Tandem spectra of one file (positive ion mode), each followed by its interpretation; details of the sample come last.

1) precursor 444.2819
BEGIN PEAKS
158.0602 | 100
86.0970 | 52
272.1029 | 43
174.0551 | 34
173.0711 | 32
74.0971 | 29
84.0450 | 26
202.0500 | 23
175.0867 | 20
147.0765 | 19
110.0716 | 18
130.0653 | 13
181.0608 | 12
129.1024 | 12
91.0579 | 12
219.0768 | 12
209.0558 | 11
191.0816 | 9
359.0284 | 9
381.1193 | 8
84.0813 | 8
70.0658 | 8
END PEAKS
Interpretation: By mass alone: 147.0765 C5H11N2O3+, 130.0653 C9H8N+, 129.1024 C6H13N2O+, 110.0716 C5H8N3+, 86.0970 C5H12N+, 84.0813 C5H10N+, 84.0450 C4H6NO+, 74.0971 C4H12N+, 70.0658 C4H8N+. RT 303 s.

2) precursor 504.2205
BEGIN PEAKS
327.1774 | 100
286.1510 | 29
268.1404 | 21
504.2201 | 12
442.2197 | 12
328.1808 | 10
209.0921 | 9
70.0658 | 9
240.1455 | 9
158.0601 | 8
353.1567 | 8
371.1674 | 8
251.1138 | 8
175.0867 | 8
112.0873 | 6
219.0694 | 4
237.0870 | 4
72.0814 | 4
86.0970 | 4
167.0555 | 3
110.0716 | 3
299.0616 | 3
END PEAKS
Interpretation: By mass alone: 112.0873 C5H10N3+, 70.0658 C4H8N+. Tentative formulas, best first: C22H30N7O7+, score 0.29. RT 282 s.

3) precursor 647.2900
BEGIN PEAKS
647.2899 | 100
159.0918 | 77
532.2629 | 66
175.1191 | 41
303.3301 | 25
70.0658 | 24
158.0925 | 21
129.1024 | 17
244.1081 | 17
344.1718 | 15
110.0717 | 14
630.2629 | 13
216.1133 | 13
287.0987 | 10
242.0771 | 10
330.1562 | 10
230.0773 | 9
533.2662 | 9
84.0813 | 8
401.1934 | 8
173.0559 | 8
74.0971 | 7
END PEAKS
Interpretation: Tentative composition C27H39N10O9+. Likely class: Polypeptides. Estimated probability 0.58. RT 293 s.
Assigned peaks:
  70.0658: C4H8N+
  74.0971: C4H12N+
  84.0813: C5H10N+
  110.0717: C5H8N3+
  129.1024: C6H13N2O+
  158.0925: C6H12N3O2+
  159.0918: C10H11N2+
  173.0559: C6H9N2O4+
  175.1191: C6H15N4O2+
  216.1133: C12H14N3O+
  230.0773: C8H12N3O5+
  242.0771: C9H12N3O5+
  244.1081: C13H14N3O2+
  287.0987: C10H15N4O6+
  532.2629: C23H34N9O6+ (loss of C4H5NO3)
  630.2629: C27H36N9O9+ (loss of NH3)
  647.2899: precursor

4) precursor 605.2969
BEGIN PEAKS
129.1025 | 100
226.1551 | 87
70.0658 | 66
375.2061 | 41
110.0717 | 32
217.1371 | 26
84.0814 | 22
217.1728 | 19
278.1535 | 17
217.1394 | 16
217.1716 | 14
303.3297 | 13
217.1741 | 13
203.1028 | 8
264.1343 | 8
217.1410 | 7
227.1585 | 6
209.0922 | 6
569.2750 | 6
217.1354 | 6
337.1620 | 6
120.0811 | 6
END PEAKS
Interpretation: By mass alone: 129.1025 C6H13N2O+, 120.0811 C8H10N+, 110.0717 C5H8N3+, 84.0814 C5H10N+, 70.0658 C4H8N+. Tentative formulas, best first: C25H45N6O9S+, score 0.11. RT 283 s.

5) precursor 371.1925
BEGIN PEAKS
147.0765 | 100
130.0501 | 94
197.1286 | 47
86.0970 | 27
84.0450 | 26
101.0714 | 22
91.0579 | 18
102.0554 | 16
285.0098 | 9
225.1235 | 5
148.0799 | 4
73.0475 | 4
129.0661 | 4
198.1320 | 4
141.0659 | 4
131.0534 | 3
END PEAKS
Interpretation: Likely formula C16H26N4O6 ([M+H]+, ion C16H27N4O6+). Likely class: Carboxylic acids and derivatives. Estimated probability 0.79. RT 302 s.
Chance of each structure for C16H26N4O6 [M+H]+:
  CC(C)CC(NC(=O)C1CCC(=O)N1)C(=O)NC(CCC(N)=O)C(=O)O (in silico) 0.07
  CCC(C)C(NC(=O)C1CCC(=O)N1)C(=O)NC(CCC(N)=O)C(=O)O (in silico) 0.05
  something else 0.88
Assigned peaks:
  84.0450: C4H6NO+
  86.0970: C5H12N+
  101.0714: C4H9N2O+
  102.0554: C4H8NO2+
  130.0501: C5H8NO3+
  147.0765: C5H11N2O3+
  197.1286: C10H17N2O2+ (loss of C6H10N2O4)
  225.1235: C11H17N2O3+ (loss of C5H10N2O3)

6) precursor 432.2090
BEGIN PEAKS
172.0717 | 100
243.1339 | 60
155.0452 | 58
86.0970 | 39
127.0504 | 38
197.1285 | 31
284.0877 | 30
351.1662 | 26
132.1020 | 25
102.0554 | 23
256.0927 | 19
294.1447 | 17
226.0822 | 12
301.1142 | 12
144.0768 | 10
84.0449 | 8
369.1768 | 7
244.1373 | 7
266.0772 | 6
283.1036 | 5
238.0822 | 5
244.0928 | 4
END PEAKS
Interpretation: Tentative composition C17H30N5O8+. Estimated probability 0.86. RT 301 s.
Assigned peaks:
  84.0449: C4H6NO+
  86.0970: C5H12N+
  102.0554: C4H8NO2+
  127.0504: C5H7N2O2+
  132.1020: C6H14NO2+
  144.0768: C5H10N3O2+
  155.0452: C6H7N2O3+
  172.0717: C6H10N3O3+
  197.1285: C10H17N2O2+
  226.0822: C9H12N3O4+
  238.0822: C10H12N3O4+ (loss of C7H18N2O4)
  243.1339: C11H19N2O4+ (loss of C6H11N3O4)
  244.0928: C9H14N3O5+ (loss of C8H16N2O3)
  256.0927: C10H14N3O5+ (loss of C7H16N2O3)
  283.1036: C11H15N4O5+ (loss of C6H15NO3)
  284.0877: C11H14N3O6+ (loss of C6H16N2O2)
  294.1447: C14H20N3O4+ (loss of C3H10N2O4)
  301.1142: C11H17N4O6+ (loss of C6H13NO2)
  351.1662: C16H23N4O5+ (loss of CH7NO3)
  369.1768: C16H25N4O6+ (loss of CH5NO2)

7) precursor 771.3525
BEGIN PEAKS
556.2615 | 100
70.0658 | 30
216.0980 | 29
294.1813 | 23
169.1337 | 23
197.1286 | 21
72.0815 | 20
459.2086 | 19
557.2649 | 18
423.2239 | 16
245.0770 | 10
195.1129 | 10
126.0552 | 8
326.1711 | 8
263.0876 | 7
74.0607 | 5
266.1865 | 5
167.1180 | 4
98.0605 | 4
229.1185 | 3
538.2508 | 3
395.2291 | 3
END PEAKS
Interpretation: By mass alone: 169.1337 C9H17N2O+, 126.0552 C6H8NO2+, 72.0815 C4H10N+, 70.0658 C4H8N+. RT 285 s.

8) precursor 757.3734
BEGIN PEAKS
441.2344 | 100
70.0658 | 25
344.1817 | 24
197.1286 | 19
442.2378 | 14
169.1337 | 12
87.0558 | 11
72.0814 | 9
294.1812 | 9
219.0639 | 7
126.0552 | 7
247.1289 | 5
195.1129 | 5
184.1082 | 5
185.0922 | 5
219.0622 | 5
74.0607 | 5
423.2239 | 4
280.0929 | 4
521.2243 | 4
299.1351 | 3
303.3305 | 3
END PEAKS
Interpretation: By mass alone: 169.1337 C9H17N2O+, 126.0552 C6H8NO2+, 87.0558 C3H7N2O+, 72.0814 C4H10N+, 70.0658 C4H8N+. RT 294 s.

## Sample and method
Source: Vipera
Instrument: Q Exactive HF
Preparation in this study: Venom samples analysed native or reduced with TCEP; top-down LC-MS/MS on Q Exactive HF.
Material: venom
Treatment: native (not reduced)
Title: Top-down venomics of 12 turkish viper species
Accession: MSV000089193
